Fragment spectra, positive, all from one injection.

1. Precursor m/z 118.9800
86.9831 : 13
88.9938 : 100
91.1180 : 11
Likely inorganic or metal-containing ion. A better scan would help confirm this. Confidence 0.78. It comes off at 13.8 min.

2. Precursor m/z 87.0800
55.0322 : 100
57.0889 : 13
Tentative composition C5H11O+. A better scan would help confirm this. Much of the strong signal is not assigned to this ion. It comes off at 13.8 min.

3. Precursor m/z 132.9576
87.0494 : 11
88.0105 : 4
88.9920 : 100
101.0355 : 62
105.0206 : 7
Likely inorganic or metal-containing ion. A better scan would help confirm this. Confidence 0.77. It comes off at 13.9 min.

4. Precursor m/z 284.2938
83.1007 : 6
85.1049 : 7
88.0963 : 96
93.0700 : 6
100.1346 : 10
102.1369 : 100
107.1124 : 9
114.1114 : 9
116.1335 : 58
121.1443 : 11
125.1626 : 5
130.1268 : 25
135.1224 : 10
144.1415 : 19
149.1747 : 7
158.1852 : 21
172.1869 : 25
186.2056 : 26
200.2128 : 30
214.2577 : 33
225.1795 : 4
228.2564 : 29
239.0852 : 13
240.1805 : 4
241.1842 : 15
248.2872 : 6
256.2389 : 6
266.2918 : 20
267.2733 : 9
Tentative composition C18H38NO+. A better scan would help confirm this. Much of the strong signal is not assigned to this ion. It comes off at 13.8 min.

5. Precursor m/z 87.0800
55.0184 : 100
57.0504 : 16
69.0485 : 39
Ion formula C5H11O+; adduct and structure open. A better scan would help confirm this. Much of the strong signal is not assigned to this ion. It comes off at 13.9 min.

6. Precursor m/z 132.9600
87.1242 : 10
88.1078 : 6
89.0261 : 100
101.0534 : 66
Likely inorganic or metal-containing ion. A better scan would help confirm this. Confidence 0.78. It comes off at 13.8 min.

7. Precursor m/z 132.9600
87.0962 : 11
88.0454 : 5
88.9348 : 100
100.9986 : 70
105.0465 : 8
Likely inorganic or metal-containing ion. A better scan would help confirm this. Confidence 0.78. It comes off at 13.8 min.

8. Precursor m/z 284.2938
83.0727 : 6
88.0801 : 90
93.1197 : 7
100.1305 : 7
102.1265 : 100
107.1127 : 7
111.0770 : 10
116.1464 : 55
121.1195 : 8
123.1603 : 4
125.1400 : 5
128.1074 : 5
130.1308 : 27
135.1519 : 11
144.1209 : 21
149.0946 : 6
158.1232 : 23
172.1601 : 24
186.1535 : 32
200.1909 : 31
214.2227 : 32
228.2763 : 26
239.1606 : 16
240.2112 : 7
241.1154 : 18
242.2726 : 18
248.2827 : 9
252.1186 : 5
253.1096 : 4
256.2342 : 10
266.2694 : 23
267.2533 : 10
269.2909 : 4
Tentative composition C18H38NO+. A better scan would help confirm this. Much of the strong signal is not assigned to this ion. It comes off at 13.8 min.

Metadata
Mass spectrometer: LTQ Orbitrap Velos (Thermo Scientific)
Study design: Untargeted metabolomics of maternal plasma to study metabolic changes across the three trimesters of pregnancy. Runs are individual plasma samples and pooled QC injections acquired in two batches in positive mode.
Run type: pooled QC
Title: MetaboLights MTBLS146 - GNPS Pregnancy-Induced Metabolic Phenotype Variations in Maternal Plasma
